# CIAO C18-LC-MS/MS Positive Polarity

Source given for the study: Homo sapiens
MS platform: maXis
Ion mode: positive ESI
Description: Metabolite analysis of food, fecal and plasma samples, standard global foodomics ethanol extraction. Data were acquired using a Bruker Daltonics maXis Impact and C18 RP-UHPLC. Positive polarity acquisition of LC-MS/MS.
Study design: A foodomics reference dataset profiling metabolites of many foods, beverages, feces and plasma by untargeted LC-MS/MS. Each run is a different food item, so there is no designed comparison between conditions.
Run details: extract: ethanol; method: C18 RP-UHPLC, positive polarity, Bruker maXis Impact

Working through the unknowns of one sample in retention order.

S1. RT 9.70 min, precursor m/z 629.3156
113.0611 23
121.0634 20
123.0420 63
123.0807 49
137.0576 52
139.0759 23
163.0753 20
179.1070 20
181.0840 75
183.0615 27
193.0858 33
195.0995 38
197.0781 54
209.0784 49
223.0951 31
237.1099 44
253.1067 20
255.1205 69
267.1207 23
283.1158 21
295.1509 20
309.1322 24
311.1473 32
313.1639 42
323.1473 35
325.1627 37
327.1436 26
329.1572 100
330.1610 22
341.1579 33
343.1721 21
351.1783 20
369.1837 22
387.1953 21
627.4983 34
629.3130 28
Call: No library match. No formula scored well. By mass alone: 113.0611 C6H9O2+.

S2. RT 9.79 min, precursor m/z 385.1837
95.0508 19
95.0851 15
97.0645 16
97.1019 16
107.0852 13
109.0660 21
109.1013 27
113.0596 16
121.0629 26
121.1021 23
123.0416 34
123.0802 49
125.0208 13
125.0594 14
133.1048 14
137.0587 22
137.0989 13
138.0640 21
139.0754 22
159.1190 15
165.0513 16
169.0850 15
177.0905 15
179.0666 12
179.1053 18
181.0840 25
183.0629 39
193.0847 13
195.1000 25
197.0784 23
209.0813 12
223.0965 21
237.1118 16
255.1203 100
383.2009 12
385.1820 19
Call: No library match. Tentative formulas, best first: C17H30NaO8+ 0.16. By mass alone: 121.1021 C9H13+, 109.1013 C8H13+, 109.0660 C7H9O+, 97.1019 C7H13+.

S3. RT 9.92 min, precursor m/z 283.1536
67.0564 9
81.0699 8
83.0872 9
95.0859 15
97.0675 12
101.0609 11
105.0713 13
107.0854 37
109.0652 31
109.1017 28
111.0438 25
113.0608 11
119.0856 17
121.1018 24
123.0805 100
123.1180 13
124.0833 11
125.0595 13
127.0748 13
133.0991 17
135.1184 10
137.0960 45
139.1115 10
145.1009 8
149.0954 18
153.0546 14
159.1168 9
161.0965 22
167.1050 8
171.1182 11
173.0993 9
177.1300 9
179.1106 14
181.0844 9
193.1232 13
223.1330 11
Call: Likely artemisinin, CC1CCC2C(C)C(=O)OC3OC4(C)CCC1C32OO4 (C15H22O5, [M+H]+).
Possible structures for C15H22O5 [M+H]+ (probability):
  artemisinin, CC1CCC2C(C)C(=O)OC3OC4(C)CCC1C32OO4 (70%)
  CC1CCC2CC(=O)OC3(C)OC4(C)CCC1C23OO4 (5%)
  CC1CCC23OOC(C)(O2)C2OC3(C1)C(C)C(=O)C2C (4%)
  CC1COC2OC3(C)CCC4C(C)C(=O)CC1C24OO3 (3%)
  other (18%)
Annotated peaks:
  m/z 81.0699 C6H9+
  m/z 95.0859 C7H11+
  m/z 101.0609 C5H9O2+
  m/z 105.0713 C8H9+
  m/z 107.0854 C8H11+
  m/z 109.0652 C7H9O+
  m/z 109.1017 C8H13+
  m/z 111.0438 C6H7O2+
  m/z 113.0608 C6H9O2+
  m/z 119.0856 C9H11+
  m/z 121.1018 C9H13+
  m/z 123.1180 C9H15+
  m/z 125.0595 C7H9O2+
  m/z 127.0748 C7H11O2+
  m/z 135.1184 C10H15+
  m/z 137.0960 C9H13O+
  m/z 139.1115 C9H15O+
  m/z 145.1009 C11H13+
  m/z 153.0546 C8H9O3+
  m/z 159.1168 C12H15+
  m/z 161.0965 C11H13O+
  m/z 171.1182 C13H15+
  m/z 193.1232 C12H17O2+
  m/z 223.1330 C13H19O3+

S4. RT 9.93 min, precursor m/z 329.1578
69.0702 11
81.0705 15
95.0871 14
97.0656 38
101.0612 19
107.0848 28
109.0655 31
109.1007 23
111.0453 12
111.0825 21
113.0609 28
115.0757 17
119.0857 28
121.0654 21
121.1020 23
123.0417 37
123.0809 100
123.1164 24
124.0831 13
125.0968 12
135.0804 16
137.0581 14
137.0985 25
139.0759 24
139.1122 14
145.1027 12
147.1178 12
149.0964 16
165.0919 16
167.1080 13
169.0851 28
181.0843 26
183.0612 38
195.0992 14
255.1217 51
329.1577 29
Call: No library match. No formula scored well. Precursor loses C6H12O6 to 149.0964. By mass alone: 147.1178 C11H15+, 145.1027 C11H13+, 121.1020 C9H13+, 119.0857 C9H11+, 113.0609 C6H9O2+, 111.0453 C6H7O2+, 101.0612 C5H9O2+, 97.0656 C6H9O+, 95.0871 C7H11+, 81.0705 C6H9+, 69.0702 C5H9+.

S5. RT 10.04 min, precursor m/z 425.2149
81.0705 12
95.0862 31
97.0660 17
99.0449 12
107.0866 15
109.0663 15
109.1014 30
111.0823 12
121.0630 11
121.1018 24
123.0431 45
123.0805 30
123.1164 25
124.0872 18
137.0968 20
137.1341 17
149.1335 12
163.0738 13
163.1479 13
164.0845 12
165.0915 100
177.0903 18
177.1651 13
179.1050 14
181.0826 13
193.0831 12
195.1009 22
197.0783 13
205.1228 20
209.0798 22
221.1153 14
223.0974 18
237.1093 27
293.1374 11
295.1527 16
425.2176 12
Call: Best ion formula, uncertain: C20H34NaO8+. Another ion of the same compound would help confirm this.
Annotated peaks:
  m/z 81.0705 C6H9+
  m/z 95.0862 C7H11+
  m/z 97.0660 C6H9O+
  m/z 99.0449 C5H7O2+
  m/z 107.0866 C8H11+
  m/z 109.0663 C7H9O+
  m/z 109.1014 C8H13+
  m/z 121.0630 C6H10NaO+
  m/z 121.1018 C9H13+
  m/z 123.1164 C9H15+
  m/z 137.0968 C9H13O+
  m/z 137.1341 C10H17+
  m/z 149.1335 C11H17+
  m/z 163.0738 C8H12NaO2+
  m/z 163.1479 C12H19+
  m/z 164.0845 C10H12O2+•
  m/z 165.0915 C10H13O2+
  m/z 177.0903 C9H14NaO2+
  m/z 177.1651 C13H21+
  m/z 179.1050 C9H16NaO2+
  m/z 193.0831 C9H14NaO3+
  m/z 195.1009 C9H16NaO3+
  m/z 205.1228 C13H17O2+
  m/z 221.1153 C11H18NaO3+
  m/z 223.0974 C12H15O4+
  m/z 293.1374 C14H22NaO5+
  m/z 295.1527 C14H24NaO5+
  m/z 425.2176 C20H34NaO8+ (precursor)

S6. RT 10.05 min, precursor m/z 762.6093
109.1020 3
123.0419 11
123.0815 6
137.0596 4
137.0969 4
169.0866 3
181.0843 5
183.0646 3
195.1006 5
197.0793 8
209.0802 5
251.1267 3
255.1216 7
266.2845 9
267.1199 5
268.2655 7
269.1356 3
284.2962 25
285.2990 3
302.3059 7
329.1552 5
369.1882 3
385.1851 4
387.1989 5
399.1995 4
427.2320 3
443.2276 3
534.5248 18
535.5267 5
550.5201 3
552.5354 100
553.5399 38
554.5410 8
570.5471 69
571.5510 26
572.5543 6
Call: Probably HexCer 36:0;O4, C42H83NO10, as [M+H]+.
Annotated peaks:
  m/z 266.2845 C18H36N+
  m/z 268.2655 C17H34NO+
  m/z 284.2962 C18H38NO+
  m/z 302.3059 C18H40NO2+
  m/z 385.1851 C19H29O8+
  m/z 534.5248 C35H68NO2+
  m/z 552.5354 C35H70NO3+
  m/z 570.5471 C35H72NO4+

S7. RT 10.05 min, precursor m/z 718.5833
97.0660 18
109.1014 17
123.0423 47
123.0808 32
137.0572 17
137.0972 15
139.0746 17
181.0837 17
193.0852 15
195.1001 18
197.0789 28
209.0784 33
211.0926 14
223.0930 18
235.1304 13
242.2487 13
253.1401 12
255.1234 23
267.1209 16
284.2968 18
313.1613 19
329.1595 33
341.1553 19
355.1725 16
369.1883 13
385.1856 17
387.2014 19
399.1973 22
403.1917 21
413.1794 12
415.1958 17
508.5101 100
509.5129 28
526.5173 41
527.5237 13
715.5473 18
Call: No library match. No formula scored well. By mass alone: 137.0972 C9H13O+, 109.1014 C8H13+, 97.0660 C6H9O+.

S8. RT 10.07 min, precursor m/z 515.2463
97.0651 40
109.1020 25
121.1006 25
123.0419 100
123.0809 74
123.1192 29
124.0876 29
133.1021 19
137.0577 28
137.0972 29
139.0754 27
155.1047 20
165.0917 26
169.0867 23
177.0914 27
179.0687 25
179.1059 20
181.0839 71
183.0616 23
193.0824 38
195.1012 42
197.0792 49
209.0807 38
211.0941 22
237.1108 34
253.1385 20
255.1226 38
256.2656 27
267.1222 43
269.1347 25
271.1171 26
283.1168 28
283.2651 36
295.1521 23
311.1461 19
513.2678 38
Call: Best ion formula, uncertain: C21H35N6O9+. The call may need more than this one scan.
Annotated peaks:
  m/z 97.0651 C6H9O+
  m/z 109.1020 C8H13+
  m/z 121.1006 C9H13+
  m/z 124.0876 C6H10N3+
  m/z 133.1021 C10H13+
  m/z 137.0972 C9H13O+
  m/z 139.0754 C8H11O2+
  m/z 165.0917 C10H13O2+
  m/z 169.0867 C9H13O3+
  m/z 177.0914 C11H13O2+
  m/z 179.0687 C6H7N6O+
  m/z 183.0616 C4H11N2O6+
  m/z 193.0824 C6H13N2O5+

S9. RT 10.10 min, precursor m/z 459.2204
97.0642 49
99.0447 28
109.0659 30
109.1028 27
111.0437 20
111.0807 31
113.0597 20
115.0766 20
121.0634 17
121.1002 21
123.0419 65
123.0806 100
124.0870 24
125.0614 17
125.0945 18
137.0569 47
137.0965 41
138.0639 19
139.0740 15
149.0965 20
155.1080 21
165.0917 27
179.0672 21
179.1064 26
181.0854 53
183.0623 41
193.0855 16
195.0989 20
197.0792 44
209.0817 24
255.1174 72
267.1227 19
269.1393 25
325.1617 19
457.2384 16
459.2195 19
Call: Best ion formula, uncertain: C20H36NaO10+. Another ion of the same compound would help confirm this.
Annotated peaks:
  m/z 97.0642 C6H9O+
  m/z 99.0447 C5H7O2+
  m/z 109.0659 C7H9O+
  m/z 111.0437 C6H7O2+
  m/z 111.0807 C7H11O+
  m/z 113.0597 C6H9O2+
  m/z 115.0766 C6H11O2+
  m/z 121.0634 C6H10NaO+
  m/z 125.0614 C7H9O2+
  m/z 125.0945 C6H14NaO+
  m/z 137.0965 C9H13O+
  m/z 139.0740 C6H12NaO2+
  m/z 149.0965 C10H13O+
  m/z 155.1080 C9H15O2+
  m/z 165.0917 C10H13O2+
  m/z 179.1064 C11H15O2+
  m/z 183.0623 C7H12NaO4+
  m/z 195.0989 C9H16NaO3+
  m/z 267.1227 C12H20NaO5+
  m/z 269.1393 C14H21O5+
  m/z 325.1617 C15H26NaO6+
  m/z 459.2195 C20H36NaO10+ (precursor)

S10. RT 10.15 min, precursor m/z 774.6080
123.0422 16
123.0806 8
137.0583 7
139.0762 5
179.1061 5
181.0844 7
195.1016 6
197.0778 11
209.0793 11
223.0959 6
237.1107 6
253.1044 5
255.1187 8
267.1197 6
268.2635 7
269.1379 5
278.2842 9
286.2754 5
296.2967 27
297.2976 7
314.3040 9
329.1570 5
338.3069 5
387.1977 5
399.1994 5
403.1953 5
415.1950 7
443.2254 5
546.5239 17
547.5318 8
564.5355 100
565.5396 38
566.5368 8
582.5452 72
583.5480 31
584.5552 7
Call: Probably HexCer 37:1;O4, C43H83NO10, as [M+H]+.
Annotated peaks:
  m/z 139.0762 C8H11O2+
  m/z 179.1061 C11H15O2+
  m/z 195.1016 C11H15O3+
  m/z 223.0959 C12H15O4+
  m/z 267.1197 C21H15+
  m/z 268.2635 C17H34NO+
  m/z 269.1379 C14H21O5+
  m/z 278.2842 C19H36N+
  m/z 286.2754 C17H36NO2+
  m/z 296.2967 C19H38NO+
  m/z 338.3069 C21H40NO2+
  m/z 546.5239 C36H68NO2+
  m/z 564.5355 C36H70NO3+
  m/z 582.5452 C36H72NO4+

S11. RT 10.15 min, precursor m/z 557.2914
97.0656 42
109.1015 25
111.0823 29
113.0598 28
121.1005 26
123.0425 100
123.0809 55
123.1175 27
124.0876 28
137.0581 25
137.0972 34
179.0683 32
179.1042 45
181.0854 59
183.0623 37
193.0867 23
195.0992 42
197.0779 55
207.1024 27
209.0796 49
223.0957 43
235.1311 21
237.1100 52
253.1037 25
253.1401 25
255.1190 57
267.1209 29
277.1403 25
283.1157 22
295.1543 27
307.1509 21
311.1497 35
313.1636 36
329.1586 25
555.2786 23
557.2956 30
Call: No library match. No formula scored well. By mass alone: 137.0972 C9H13O+, 123.1175 C9H15+, 109.1015 C8H13+.

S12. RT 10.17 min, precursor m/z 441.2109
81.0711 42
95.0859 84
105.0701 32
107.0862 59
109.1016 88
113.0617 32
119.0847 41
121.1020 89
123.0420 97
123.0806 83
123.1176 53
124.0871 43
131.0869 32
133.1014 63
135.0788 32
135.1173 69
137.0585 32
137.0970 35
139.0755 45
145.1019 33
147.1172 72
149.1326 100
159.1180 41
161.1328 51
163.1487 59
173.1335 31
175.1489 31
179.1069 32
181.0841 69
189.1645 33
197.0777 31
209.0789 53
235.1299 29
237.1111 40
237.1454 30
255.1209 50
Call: Best ion formula, uncertain: C20H34NaO9+. This scan alone may not settle the call.
Annotated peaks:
  m/z 81.0711 C6H9+
  m/z 95.0859 C7H11+
  m/z 105.0701 C8H9+
  m/z 107.0862 C8H11+
  m/z 109.1016 C8H13+
  m/z 121.1020 C9H13+
  m/z 123.1176 C9H15+
  m/z 131.0869 C10H11+
  m/z 133.1014 C10H13+
  m/z 135.0788 C7H12NaO+
  m/z 135.1173 C10H15+
  m/z 137.0970 C9H13O+
  m/z 139.0755 C8H11O2+
  m/z 145.1019 C11H13+
  m/z 147.1172 C11H15+
  m/z 149.1326 C11H17+
  m/z 159.1180 C12H15+
  m/z 161.1328 C12H17+
  m/z 163.1487 C12H19+
  m/z 173.1335 C13H17+
  m/z 175.1489 C13H19+
  m/z 179.1069 C11H15O2+
  m/z 189.1645 C14H21+
  m/z 235.1299 C12H20NaO3+
  m/z 237.1454 C12H22NaO3+

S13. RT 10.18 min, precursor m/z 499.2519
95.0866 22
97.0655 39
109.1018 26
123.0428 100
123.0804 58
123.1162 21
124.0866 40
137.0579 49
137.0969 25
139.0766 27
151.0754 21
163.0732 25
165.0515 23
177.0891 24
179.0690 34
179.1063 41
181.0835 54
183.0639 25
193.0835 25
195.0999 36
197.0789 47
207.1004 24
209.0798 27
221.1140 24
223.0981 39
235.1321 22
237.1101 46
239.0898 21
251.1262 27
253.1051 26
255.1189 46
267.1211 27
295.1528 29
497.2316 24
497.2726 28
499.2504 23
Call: Best ion formula, uncertain: C23H40NaO10+.
Annotated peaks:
  m/z 95.0866 C7H11+
  m/z 97.0655 C6H9O+
  m/z 109.1018 C8H13+
  m/z 123.1162 C9H15+
  m/z 137.0969 C9H13O+
  m/z 139.0766 C8H11O2+
  m/z 151.0754 C9H11O2+
  m/z 163.0732 C8H12NaO2+
  m/z 177.0891 C9H14NaO2+
  m/z 179.0690 C8H12NaO3+
  m/z 183.0639 C7H12NaO4+
  m/z 193.0835 C9H14NaO3+
  m/z 195.0999 C9H16NaO3+
  m/z 207.1004 C10H16NaO3+
  m/z 223.0981 C12H15O4+
  m/z 235.1321 C12H20NaO3+
  m/z 239.0898 C10H16NaO5+
  m/z 251.1262 C12H20NaO4+
  m/z 253.1051 C11H18NaO5+
  m/z 267.1211 C12H20NaO5+
  m/z 295.1528 C14H24NaO5+
  m/z 499.2504 C23H40NaO10+ (precursor)

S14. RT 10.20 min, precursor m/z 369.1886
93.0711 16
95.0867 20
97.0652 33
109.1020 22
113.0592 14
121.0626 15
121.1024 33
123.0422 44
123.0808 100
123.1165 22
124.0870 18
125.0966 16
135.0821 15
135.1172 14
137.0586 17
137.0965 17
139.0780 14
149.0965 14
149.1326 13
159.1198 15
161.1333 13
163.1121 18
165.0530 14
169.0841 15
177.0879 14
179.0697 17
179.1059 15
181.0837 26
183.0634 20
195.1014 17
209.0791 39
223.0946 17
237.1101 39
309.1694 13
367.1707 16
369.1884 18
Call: Ion C17H30NaO7+, likely [M+Na]+ of C17H30O7; structure open. This scan alone may not settle the call.
Annotated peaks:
  m/z 93.0711 C7H9+
  m/z 95.0867 C7H11+
  m/z 97.0652 C6H9O+
  m/z 109.1020 C8H13+
  m/z 113.0592 C6H9O2+
  m/z 121.0626 C6H10NaO+
  m/z 121.1024 C9H13+
  m/z 123.1165 C9H15+
  m/z 125.0966 C8H13O+
  m/z 135.0821 C9H11O+
  m/z 135.1172 C10H15+
  m/z 137.0965 C9H13O+
  m/z 149.0965 C10H13O+
  m/z 149.1326 C11H17+
  m/z 161.1333 C12H17+
  m/z 163.1121 C11H15O+
  m/z 165.0530 C7H10NaO3+
  m/z 169.0841 C7H14NaO3+
  m/z 179.1059 C9H16NaO2+
  m/z 183.0634 C7H12NaO4+
  m/z 223.0946 C10H16NaO4+
  m/z 309.1694 C15H26NaO5+
  m/z 369.1884 C17H30NaO7+ (precursor)

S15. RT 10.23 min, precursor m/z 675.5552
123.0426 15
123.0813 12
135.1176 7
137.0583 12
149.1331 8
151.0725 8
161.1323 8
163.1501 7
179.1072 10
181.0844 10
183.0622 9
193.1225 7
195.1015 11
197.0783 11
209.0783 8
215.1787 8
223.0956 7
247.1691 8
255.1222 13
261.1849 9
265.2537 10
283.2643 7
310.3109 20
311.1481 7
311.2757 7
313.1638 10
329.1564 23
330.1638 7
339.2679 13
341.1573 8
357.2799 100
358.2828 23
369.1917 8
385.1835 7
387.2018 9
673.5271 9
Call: Ion C42H75O6+, likely [M+H]+ of C42H74O6; structure open. Class: Steroids and steroid derivatives. This scan alone may not settle the call.
Possible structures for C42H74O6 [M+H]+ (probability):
  CCCCCCC(O)CCCCCCCCCCC(=O)OC1CCC2(C)C(CCC3C2CC(O)C2(C)C(C(C)CCC(=O)O)CCC32)C1 (in silico) (7%)
  CCCCCCC(O)CCCCCCCCCCC(=O)OC1CCC2(C)C(C1)CC(O)C1C2CCC2(C)C(C(C)CCC(=O)O)CCC12 (in silico) (5%)
  other (88%)
Annotated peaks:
  m/z 135.1176 C10H15+
  m/z 149.1331 C11H17+
  m/z 161.1323 C12H17+
  m/z 179.1072 C11H15O2+
  m/z 193.1225 C12H17O2+
  m/z 195.1015 C11H15O3+
  m/z 247.1691 C16H23O2+
  m/z 261.1849 C17H25O2+
  m/z 265.2537 C18H33O+
  m/z 283.2643 C18H35O2+
  m/z 311.1481 C16H23O6+
  m/z 311.2757 C23H35+
  m/z 313.1638 C16H25O6+
  m/z 339.2679 C24H35O+
  m/z 357.2799 C24H37O2+

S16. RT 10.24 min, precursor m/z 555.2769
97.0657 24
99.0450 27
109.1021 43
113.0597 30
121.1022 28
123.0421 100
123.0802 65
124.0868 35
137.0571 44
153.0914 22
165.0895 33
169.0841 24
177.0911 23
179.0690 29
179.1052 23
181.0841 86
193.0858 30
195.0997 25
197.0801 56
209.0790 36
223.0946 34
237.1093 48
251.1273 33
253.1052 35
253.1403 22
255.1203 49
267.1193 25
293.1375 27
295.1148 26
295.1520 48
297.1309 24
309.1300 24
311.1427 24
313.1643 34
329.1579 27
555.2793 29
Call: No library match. Tentative formulas, best first: C26H44NaO11+ 0.15. By mass alone: 121.1022 C9H13+, 109.1021 C8H13+, 99.0450 C5H7O2+, 97.0657 C6H9O+.
